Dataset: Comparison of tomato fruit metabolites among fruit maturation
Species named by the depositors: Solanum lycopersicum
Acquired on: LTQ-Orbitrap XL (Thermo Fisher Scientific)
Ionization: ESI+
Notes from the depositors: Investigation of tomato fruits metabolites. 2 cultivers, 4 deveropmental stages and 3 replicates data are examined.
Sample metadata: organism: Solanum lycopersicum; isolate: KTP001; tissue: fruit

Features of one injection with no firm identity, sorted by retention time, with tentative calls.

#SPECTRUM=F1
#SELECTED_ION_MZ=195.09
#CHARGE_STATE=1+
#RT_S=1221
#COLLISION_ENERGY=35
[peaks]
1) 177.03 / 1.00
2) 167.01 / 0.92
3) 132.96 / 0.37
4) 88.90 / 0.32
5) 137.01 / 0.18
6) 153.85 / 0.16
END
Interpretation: Best ion formula, uncertain: C8H11N4O2+. The call may need more than this one scan.

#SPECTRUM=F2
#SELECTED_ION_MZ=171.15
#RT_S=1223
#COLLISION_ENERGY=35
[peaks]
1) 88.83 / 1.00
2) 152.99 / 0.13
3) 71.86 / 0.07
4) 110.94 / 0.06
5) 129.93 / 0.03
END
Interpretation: Best ion formula, uncertain: C9H19N2O+. The call may need more than this one scan.

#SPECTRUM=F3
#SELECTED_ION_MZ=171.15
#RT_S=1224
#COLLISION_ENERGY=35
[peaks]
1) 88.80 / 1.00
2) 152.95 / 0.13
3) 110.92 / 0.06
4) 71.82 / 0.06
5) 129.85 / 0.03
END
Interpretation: Best ion formula, uncertain: C9H19N2O+. The call may need more than this one scan.

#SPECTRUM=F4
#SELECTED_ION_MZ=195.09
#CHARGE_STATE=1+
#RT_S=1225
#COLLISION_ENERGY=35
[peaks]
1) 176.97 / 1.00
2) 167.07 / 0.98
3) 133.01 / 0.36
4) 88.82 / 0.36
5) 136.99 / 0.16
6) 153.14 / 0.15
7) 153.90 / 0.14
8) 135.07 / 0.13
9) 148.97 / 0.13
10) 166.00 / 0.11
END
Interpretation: Best ion formula, uncertain: C8H11N4O2+. The call may need more than this one scan.

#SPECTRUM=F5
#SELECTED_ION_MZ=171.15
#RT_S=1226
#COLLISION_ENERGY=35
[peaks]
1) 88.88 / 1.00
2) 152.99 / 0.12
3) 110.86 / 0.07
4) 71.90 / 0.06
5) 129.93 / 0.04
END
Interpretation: Best ion formula, uncertain: C9H19N2O+. The call may need more than this one scan.

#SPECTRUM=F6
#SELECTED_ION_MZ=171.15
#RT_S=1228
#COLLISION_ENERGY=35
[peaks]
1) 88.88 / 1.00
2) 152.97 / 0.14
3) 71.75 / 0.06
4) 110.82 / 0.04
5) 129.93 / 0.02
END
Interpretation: Best ion formula, uncertain: C9H19N2O+. The call may need more than this one scan.

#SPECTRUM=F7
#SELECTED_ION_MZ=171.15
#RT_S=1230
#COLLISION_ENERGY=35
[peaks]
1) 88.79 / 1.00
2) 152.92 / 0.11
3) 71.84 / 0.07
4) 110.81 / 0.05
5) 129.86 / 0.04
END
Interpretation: Best ion formula, uncertain: C9H19N2O+. The call may need more than this one scan.

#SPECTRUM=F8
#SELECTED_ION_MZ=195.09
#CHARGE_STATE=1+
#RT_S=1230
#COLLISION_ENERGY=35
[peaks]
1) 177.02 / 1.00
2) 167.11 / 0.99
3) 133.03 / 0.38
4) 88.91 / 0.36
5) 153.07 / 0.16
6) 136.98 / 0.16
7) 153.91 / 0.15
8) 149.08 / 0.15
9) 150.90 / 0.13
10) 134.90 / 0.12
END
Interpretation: Best ion formula, uncertain: C8H11N4O2+. The call may need more than this one scan.

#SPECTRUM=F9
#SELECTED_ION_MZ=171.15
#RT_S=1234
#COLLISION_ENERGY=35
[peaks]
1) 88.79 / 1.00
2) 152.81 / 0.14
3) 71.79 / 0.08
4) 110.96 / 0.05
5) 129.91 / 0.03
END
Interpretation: Best ion formula, uncertain: C9H19N2O+. The call may need more than this one scan.

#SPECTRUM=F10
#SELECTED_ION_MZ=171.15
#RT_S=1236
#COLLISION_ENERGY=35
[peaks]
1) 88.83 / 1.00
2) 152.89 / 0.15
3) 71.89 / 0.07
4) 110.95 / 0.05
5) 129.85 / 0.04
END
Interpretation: Best ion formula, uncertain: C9H19N2O+. The call may need more than this one scan.

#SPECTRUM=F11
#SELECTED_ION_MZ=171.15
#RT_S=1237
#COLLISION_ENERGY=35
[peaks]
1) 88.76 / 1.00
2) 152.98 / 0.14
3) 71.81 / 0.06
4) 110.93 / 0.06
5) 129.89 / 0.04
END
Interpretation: Best ion formula, uncertain: C9H19N2O+. The call may need more than this one scan.

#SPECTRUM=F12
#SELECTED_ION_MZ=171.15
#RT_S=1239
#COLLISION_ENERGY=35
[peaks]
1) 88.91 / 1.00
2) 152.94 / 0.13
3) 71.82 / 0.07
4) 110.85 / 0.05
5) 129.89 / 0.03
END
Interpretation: Best ion formula, uncertain: C9H19N2O+. The call may need more than this one scan.

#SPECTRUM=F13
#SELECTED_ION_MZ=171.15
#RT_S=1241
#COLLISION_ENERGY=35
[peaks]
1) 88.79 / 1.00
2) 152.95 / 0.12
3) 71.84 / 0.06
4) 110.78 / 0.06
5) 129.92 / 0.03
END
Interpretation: Best ion formula, uncertain: C9H19N2O+. The call may need more than this one scan.

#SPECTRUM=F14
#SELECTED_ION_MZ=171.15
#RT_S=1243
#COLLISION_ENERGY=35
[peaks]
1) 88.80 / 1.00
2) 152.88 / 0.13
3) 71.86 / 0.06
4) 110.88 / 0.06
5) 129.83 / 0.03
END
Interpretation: Best ion formula, uncertain: C9H19N2O+. The call may need more than this one scan.

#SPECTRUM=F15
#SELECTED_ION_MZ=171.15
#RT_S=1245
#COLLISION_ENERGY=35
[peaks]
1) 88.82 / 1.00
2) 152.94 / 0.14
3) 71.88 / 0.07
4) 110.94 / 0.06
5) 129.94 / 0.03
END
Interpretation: Best ion formula, uncertain: C9H19N2O+. The call may need more than this one scan.

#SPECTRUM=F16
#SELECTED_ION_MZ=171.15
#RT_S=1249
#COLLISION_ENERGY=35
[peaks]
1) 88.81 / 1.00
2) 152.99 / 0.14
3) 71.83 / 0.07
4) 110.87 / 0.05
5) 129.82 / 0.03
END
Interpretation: Best ion formula, uncertain: C9H19N2O+. The call may need more than this one scan.
